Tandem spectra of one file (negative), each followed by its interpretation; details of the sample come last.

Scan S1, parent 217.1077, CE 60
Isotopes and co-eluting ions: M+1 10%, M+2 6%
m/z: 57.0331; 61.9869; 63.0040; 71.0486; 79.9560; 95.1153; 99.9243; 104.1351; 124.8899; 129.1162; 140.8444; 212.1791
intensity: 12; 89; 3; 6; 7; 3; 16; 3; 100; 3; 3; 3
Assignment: Reads as inorganic or metal-containing ion. Elutes at 2.8 min.

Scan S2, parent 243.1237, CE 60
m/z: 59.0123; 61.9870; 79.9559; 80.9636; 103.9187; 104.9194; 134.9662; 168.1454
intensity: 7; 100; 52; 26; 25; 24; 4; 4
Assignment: Reads as inorganic or metal-containing ion. The spectrum may be mixed. Elutes at 2.9 min.

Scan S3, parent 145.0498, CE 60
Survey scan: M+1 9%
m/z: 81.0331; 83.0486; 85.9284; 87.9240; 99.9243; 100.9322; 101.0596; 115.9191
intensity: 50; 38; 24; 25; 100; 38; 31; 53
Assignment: Tentative composition C6H9O4-. Much of the strong signal is not assigned to this ion. Elutes at 2.9 min.

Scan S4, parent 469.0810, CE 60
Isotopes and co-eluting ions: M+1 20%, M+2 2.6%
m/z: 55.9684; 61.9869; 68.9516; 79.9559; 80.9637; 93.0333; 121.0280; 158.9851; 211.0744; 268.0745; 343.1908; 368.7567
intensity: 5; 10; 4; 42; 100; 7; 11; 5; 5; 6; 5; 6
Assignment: Reads as inorganic or metal-containing ion. Elutes at 2.9 min.

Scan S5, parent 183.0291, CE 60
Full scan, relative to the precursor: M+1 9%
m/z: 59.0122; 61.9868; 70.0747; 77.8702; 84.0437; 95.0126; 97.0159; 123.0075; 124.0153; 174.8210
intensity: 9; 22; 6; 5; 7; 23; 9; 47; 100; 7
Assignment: Tentative composition C8H7O5-. Elutes at 2.9 min.

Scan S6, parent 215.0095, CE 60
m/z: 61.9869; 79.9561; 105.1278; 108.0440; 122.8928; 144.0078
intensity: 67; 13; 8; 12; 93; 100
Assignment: Reads as inorganic or metal-containing ion. The spectrum may be mixed. Elutes at 3.0 min.

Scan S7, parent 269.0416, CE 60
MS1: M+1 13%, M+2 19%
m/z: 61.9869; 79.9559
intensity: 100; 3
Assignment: Ion formula C10H9N2O7-; adduct and structure open. A better scan would help confirm this. Elutes at 3.0 min.

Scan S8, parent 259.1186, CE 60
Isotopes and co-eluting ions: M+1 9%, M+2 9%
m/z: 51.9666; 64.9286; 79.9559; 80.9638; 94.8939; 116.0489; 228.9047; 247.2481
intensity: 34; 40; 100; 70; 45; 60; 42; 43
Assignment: Tentative composition C12H19O6-. A better scan would help confirm this. Much of the strong signal is not assigned to this ion. Elutes at 3.0 min.

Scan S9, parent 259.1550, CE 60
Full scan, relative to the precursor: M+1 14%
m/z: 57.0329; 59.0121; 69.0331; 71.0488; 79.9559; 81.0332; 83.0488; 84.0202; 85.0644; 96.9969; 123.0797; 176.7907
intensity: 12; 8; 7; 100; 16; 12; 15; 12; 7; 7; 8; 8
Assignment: Ion formula C13H23O5-; adduct and structure open. Elutes at 3.1 min.

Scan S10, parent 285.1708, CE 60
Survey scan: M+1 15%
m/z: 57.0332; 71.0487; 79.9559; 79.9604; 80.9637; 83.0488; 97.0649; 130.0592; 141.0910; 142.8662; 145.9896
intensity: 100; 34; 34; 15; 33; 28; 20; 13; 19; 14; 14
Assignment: Ion formula C15H25O5-; adduct and structure open. Elutes at 3.1 min.

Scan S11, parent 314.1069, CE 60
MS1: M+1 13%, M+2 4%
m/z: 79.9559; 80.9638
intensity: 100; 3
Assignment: Tentative composition C14H20NO5S-. Elutes at 3.1 min.

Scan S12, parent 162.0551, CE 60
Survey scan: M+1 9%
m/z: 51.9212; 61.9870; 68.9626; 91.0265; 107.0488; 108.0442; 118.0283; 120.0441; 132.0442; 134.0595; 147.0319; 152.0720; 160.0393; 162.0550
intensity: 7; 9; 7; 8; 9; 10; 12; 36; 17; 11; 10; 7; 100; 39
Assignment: Losses from the precursor: CH2O to 132.0442, C2H2O to 120.0441. Formula: undetermined. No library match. Elutes at 3.1 min.

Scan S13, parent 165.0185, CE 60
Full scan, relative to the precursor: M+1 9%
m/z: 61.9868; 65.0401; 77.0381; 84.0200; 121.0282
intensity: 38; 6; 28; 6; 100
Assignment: Losses from the precursor: CO2 to 121.0282. Small ions: 65.0401 C5H5-. Formula: undetermined. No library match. Elutes at 3.2 min.

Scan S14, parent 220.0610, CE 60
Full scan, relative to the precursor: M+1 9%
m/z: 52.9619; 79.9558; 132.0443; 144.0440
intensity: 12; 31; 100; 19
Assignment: Tentative composition C11H10NO4-. A better scan would help confirm this. Elutes at 3.2 min.

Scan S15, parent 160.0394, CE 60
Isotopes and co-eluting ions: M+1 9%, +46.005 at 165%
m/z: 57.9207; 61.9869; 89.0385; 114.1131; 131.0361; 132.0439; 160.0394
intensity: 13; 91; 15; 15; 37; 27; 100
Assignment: Losses from the precursor: CO to 132.0439. Small ions: 131.0361 C5H7O4-. Formula: undetermined. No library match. Elutes at 3.3 min.

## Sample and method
Species: Rattus norvegicus
Mass spectrometer: Thermo Q Exactive Orbitrap
Sample metadata: treatment: normal saline (CCl4 model control); material: feces; time: 2 weeks; health: CCl4-induced liver fibrosis; sample source: normal saline; concentration: 0.90%
Dataset: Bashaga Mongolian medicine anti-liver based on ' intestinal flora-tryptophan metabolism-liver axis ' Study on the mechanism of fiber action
